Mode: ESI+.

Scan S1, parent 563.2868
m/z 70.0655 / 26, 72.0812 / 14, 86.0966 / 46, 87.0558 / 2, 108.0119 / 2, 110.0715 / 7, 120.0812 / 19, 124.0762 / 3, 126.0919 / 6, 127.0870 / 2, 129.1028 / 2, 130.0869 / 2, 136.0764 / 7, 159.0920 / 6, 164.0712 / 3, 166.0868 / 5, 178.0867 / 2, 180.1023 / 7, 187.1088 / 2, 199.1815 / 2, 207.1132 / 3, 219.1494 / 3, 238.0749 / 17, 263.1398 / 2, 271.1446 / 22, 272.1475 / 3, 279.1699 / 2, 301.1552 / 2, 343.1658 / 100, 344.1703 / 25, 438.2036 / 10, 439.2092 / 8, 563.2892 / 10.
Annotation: By mass alone: 159.0920 C10H11N2+, 136.0764 C8H10NO+, 126.0919 C7H12NO+, 120.0812 C8H10N+, 110.0715 C5H8N3+, 86.0966 C5H12N+, 72.0812 C4H10N+, 70.0655 C4H8N+. Often a marker: 120.0812 (phenylalanine immonium), 86.0966 (leucine or isoleucine immonium), 70.0655 (proline immonium); isomers are possible. It comes off at 2.9 min.

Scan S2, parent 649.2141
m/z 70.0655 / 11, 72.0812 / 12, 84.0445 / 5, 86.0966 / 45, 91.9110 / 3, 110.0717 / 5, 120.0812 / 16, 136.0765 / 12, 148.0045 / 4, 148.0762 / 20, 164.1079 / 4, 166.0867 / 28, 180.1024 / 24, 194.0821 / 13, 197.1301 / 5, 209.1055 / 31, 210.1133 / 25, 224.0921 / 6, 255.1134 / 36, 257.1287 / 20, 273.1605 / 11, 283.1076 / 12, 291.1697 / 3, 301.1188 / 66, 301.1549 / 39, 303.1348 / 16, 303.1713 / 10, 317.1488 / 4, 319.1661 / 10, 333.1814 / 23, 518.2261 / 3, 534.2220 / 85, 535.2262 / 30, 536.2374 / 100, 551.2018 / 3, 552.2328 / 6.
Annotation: By mass alone: 136.0765 C8H10NO+, 120.0812 C8H10N+, 86.0966 C5H12N+, 72.0812 C4H10N+, 70.0655 C4H8N+. Often a marker: 120.0812 (phenylalanine immonium), 86.0966 (leucine or isoleucine immonium); isomers are possible. It comes off at 3.0 min.

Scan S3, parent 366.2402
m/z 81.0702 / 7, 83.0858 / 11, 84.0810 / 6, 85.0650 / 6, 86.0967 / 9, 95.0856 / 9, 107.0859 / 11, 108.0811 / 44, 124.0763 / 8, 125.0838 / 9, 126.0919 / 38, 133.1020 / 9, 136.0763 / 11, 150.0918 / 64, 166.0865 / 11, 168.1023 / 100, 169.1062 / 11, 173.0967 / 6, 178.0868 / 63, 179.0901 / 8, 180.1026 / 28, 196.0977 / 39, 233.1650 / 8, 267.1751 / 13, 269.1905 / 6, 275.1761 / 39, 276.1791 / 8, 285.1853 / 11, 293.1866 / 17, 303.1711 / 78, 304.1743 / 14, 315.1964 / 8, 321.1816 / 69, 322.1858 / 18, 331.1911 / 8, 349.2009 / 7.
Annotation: Mass differences fit C2H7N to 321.1816, C3H9NO2 to 275.1761. By mass alone: 150.0918 C9H12NO+, 136.0763 C8H10NO+, 133.1020 C10H13+, 126.0919 C7H12NO+, 124.0763 C7H10NO+, 108.0811 C7H10N+, 107.0859 C8H11+, 95.0856 C7H11+, 86.0967 C5H12N+, 85.0650 C5H9O+, 84.0810 C5H10N+, 83.0858 C6H11+, 81.0702 C6H9+. It comes off at 3.1 min.

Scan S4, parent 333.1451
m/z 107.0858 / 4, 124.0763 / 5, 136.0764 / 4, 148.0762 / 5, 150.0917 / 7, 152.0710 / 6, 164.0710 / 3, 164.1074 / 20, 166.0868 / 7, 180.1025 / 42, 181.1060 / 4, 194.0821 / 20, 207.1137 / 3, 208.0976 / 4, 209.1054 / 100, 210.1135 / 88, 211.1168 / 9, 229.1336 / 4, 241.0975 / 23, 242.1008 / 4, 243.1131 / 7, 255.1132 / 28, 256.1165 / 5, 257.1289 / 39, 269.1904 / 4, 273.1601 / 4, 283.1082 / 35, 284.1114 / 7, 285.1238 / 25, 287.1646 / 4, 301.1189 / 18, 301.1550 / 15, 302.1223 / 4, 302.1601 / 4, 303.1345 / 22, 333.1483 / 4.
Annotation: Mass differences fit CH2O to 303.1345, CH4O to 301.1189. Candidate ion formulas, none certain: C17H21N2O5+ 0.90. Top candidate: [M+H]+ of C17H20N2O5. Under C17H21N2O5+: fragment formulas: 303.1345 C16H19N2O4+, 301.1189 C16H17N2O4+, 285.1238 C16H17N2O3+, 283.1082 C16H15N2O3+, 257.1289 C15H17N2O2+, 255.1132 C15H15N2O2+, 243.1131 C14H15N2O2+, 241.0975 C14H13N2O2+, 210.1135 C11H16NO3+, 194.0821 C10H12NO3+, 180.1025 C10H14NO2+, 166.0868 C9H12NO2+, 164.1074 C10H14NO+, 152.0710 C8H10NO2+, 150.0917 C9H12NO+, 148.0762 C9H10NO+, 136.0764 C8H10NO+, 124.0763 C7H10NO+, 107.0858 C8H11+. It comes off at 3.1 min.

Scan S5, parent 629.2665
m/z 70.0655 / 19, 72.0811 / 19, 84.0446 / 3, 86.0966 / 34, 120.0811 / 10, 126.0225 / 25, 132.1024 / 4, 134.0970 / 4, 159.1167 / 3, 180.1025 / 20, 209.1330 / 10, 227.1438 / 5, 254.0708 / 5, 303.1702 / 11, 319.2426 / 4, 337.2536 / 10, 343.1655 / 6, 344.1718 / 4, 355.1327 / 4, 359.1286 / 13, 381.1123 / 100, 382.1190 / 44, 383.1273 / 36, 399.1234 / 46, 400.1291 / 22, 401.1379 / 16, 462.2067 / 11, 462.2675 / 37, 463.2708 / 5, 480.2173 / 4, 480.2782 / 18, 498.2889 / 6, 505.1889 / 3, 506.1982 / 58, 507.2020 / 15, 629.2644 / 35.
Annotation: By mass alone: 120.0811 C8H10N+, 86.0966 C5H12N+, 72.0811 C4H10N+, 70.0655 C4H8N+. Often a marker: 86.0966 (leucine or isoleucine immonium), 70.0655 (proline immonium); isomers are possible. It comes off at 3.3 min.

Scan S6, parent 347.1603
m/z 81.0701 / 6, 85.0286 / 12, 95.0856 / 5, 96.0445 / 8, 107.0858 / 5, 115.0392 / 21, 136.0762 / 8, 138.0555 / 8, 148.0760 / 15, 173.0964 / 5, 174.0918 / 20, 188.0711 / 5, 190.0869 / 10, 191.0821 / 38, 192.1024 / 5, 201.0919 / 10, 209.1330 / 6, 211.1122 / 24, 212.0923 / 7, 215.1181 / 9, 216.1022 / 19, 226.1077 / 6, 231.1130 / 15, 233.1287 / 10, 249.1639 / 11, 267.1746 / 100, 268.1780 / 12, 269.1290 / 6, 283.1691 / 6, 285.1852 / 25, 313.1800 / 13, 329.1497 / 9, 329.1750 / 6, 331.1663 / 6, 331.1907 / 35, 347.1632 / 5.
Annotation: Tentative composition C18H23N2O5+. A better scan would help confirm this. Much of the strong signal is not assigned to this ion. It comes off at 3.4 min.

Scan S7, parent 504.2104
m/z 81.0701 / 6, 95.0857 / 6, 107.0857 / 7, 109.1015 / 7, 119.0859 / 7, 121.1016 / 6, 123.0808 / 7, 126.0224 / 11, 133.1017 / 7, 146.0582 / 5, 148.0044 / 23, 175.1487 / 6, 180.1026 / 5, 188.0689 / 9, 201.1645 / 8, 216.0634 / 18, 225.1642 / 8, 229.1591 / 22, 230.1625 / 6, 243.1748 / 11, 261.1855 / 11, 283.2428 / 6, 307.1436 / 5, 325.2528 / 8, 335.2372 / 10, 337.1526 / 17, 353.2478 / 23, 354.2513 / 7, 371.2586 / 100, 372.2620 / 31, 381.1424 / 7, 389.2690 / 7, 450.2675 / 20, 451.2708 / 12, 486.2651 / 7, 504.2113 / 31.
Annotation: By mass alone: 133.1017 C10H13+, 123.0808 C8H11O+, 121.1016 C9H13+, 119.0859 C9H11+, 109.1015 C8H13+, 107.0857 C8H11+, 95.0857 C7H11+, 81.0701 C6H9+. It comes off at 3.5 min.

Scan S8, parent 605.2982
m/z 86.0966 / 3, 124.0762 / 11 <C7H10NO+>, 138.0918 / 2, 148.0761 / 7 <C9H10NO+>, 164.0708 / 2, 166.0866 / 21 <C9H12NO2+>, 180.1024 / 100 <C10H14NO2+>, 181.1058 / 5, 229.1339 / 3, 243.1130 / 4, 245.1286 / 2, 271.1452 / 4, 273.1599 / 2, 285.1237 / 5 <C16H17N2O3+>, 287.1392 / 13 <C16H19N2O3+>, 289.1551 / 16 <C16H21N2O3+>, 290.1582 / 2, 291.1705 / 3, 299.1393 / 9 <C17H19N2O3+>, 301.1551 / 16 <C17H21N2O3+>, 302.1587 / 2, 303.1343 / 8 <C16H19N2O4+>, 303.1707 / 38 <C17H23N2O3+>, 304.1737 / 4, 305.1498 / 12 <C16H21N2O4+>, 315.1344 / 4 <C17H19N2O4+>, 317.1497 / 4 <C17H21N2O4+>, 346.1921 / 3, 359.1609 / 3, 464.2180 / 5 <C26H30N3O5+>, 465.2252 / 2, 468.2127 / 4 <C25H30N3O6+>, 480.2127 / 2, 481.2169 / 3, 482.2285 / 2.
Annotation: Likely formula C33H40N4O7 ([M+H]+, ion C33H41N4O7+). Class: Tetrapyrroles and derivatives. It comes off at 3.7 min.

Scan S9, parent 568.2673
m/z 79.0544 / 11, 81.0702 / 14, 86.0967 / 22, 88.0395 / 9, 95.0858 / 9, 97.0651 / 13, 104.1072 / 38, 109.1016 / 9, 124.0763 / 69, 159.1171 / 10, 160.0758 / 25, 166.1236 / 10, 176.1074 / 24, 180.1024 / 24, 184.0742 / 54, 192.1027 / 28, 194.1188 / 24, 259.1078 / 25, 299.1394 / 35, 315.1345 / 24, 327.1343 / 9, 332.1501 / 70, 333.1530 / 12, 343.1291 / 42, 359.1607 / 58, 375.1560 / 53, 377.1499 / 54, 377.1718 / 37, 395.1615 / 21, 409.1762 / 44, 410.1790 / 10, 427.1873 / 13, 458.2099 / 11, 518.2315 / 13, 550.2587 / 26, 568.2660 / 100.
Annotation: Mass differences fit H2O to 550.2587. By mass alone: 166.1236 C10H16NO+, 159.1171 C12H15+, 124.0763 C7H10NO+, 109.1016 C8H13+, 104.1072 C5H14NO+, 97.0651 C6H9O+, 95.0858 C7H11+, 88.0395 C3H6NO2+, 86.0967 C5H12N+, 81.0702 C6H9+, 79.0544 C6H7+. Often a marker: 104.1072 (choline); isomers are possible. Candidate ion formulas, none certain: C30H38N3O8+ 0.12. It comes off at 4.0 min.

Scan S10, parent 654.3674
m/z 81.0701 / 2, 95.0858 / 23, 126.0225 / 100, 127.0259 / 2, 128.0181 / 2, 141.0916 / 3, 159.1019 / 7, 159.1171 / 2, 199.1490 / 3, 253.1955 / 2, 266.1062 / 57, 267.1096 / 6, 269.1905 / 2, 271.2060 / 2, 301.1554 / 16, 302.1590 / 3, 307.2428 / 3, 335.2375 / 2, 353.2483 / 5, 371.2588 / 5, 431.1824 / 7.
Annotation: By mass alone: 159.1019 C8H15O3+, 95.0858 C7H11+. It comes off at 4.1 min.

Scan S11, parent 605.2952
m/z 138.0921 / 3, 148.0762 / 26 <C9H10NO+>, 149.0793 / 2, 150.0919 / 3, 152.0714 / 3, 166.0867 / 100 <C9H12NO2+>, 167.0899 / 7, 168.1023 / 9 <C9H14NO2+>, 180.1023 / 7 <C10H14NO2+>, 229.1340 / 19 <C14H17N2O+>, 271.1443 / 9 <C16H19N2O2+>, 273.1239 / 4 <C15H17N2O3+>, 273.1599 / 7 <C16H21N2O2+>, 289.1552 / 68 <C16H21N2O3+>, 290.1589 / 11, 291.1712 / 17 <C16H23N2O3+>, 293.1860 / 4, 299.1395 / 8 <C17H19N2O3+>, 301.1563 / 5 <C17H21N2O3+>, 383.1223 / 14, 468.2137 / 9 <C25H30N3O6+>.
Annotation: Likely formula C33H40N4O7 ([M+H]+, ion C33H41N4O7+). Class: Tetrapyrroles and derivatives. It comes off at 4.1 min.

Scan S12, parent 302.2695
m/z 57.0704 / 3, 60.0449 / 89 <C2H6NO+>, 61.0482 / 2, 67.0547 / 10 <C5H7+>, 81.0701 / 4, 95.0858 / 4, 96.0810 / 3, 109.1015 / 2, 113.0601 / 2, 124.0762 / 24 <C7H10NO+>, 138.0920 / 4, 180.1025 / 100, 181.1059 / 9, 236.2378 / 6 <C16H30N+>, 243.1497 / 4, 246.2220 / 2, 257.1292 / 2, 264.2328 / 4, 266.2482 / 27 <C17H32NO+>, 267.2512 / 5.
Annotation: Likely formula C17H35NO3 ([M+H]+, ion C17H36NO3+). It comes off at 4.2 min.
Possible structures for C17H35NO3 [M+H]+ (probability): CCC(O)CCCCCCCCC1CCC(O)C(CO)N1 (in silico): 12%; 2-dodecyl-5-(hydroxymethyl)pyrrolidine-3,4-diol, CCCCCCCCCCCCC1NC(CO)C(O)C1O: 10%; none of these: 78%

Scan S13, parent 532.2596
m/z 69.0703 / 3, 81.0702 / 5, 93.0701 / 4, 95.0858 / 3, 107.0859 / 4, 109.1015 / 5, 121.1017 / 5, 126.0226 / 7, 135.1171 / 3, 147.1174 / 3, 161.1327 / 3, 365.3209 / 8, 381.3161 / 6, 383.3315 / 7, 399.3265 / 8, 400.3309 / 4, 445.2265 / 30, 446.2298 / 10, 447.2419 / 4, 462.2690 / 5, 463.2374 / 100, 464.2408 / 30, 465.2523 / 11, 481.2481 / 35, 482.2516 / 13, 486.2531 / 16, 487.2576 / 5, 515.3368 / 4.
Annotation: Mass differences fit CH2O2 to 486.2531. By mass alone: 109.1015 C8H13+. Candidate ion formulas, none certain: C25H42NO9S+ 0.16. It comes off at 4.2 min.

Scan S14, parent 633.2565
m/z 70.0654 / 3, 81.0701 / 3, 86.0967 / 4, 91.9133 / 2, 107.0857 / 2, 126.0223 / 6, 148.0761 / 4, 162.0914 / 3, 187.0870 / 2, 190.0869 / 3, 205.0977 / 7 <C11H13N2O2+>, 225.1011 / 2, 227.1179 / 6 <C14H15N2O+>, 229.0971 / 3, 243.1122 / 3, 255.1130 / 17 <C15H15N2O2+>, 256.1160 / 4, 269.1288 / 2, 271.1073 / 2, 271.1442 / 8 <C16H19N2O2+>, 283.1081 / 4, 285.1241 / 3, 286.1309 / 4, 287.1385 / 2, 299.1394 / 100 <C17H19N2O3+>, 300.1429 / 23, 301.1185 / 7 <C16H17N2O4+>, 301.1560 / 6 <C17H21N2O3+>, 326.1262 / 3, 327.1353 / 9 <C18H19N2O4+>, 372.2468 / 2, 411.1559 / 3, 427.1504 / 4, 429.1665 / 7 <C22H25N2O7+>, 633.2577 / 8 <C33H37N4O9+ precursor>.
Annotation: Tentative composition C33H37N4O9+. It comes off at 4.3 min.

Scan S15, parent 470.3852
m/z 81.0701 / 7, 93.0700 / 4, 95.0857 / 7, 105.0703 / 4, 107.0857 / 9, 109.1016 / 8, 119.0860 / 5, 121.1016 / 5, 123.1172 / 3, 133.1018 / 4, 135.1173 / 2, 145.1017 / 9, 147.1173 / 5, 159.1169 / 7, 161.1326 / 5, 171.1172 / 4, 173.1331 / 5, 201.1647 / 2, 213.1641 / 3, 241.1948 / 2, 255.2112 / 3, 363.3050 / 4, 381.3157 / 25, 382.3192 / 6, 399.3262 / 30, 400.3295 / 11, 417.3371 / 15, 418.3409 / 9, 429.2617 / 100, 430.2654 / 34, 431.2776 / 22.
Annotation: Likely formula C27H48O5 ([M+NH4]+, ion C27H52NO5+). Much of the strong signal is not assigned to this ion. It comes off at 4.3 min.

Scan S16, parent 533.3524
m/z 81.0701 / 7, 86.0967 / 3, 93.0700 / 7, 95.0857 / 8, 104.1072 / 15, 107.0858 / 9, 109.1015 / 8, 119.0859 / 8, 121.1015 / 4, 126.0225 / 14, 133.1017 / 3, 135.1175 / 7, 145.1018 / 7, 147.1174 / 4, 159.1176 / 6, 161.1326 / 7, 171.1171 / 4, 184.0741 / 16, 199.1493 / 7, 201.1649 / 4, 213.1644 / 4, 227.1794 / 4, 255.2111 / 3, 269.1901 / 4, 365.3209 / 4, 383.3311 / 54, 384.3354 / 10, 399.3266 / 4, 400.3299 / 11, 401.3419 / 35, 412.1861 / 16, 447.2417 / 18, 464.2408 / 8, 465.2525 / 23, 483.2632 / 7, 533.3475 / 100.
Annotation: By mass alone: 171.1171 C13H15+, 161.1326 C12H17+, 159.1176 C12H15+, 147.1174 C11H15+, 145.1018 C11H13+, 135.1175 C10H15+, 133.1017 C10H13+, 121.1015 C9H13+, 119.0859 C9H11+, 109.1015 C8H13+, 107.0858 C8H11+, 104.1072 C5H14NO+, 95.0857 C7H11+, 93.0700 C7H9+, 86.0967 C5H12N+, 81.0701 C6H9+. Often a marker: 104.1072 (choline); isomers are possible. It comes off at 4.4 min.

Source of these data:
Species: Mus musculus
Mass spectrometer: Q-Exactive
Genotype: Apoe knockout
Material: feces
Project: ApoEKO IHC mousegut
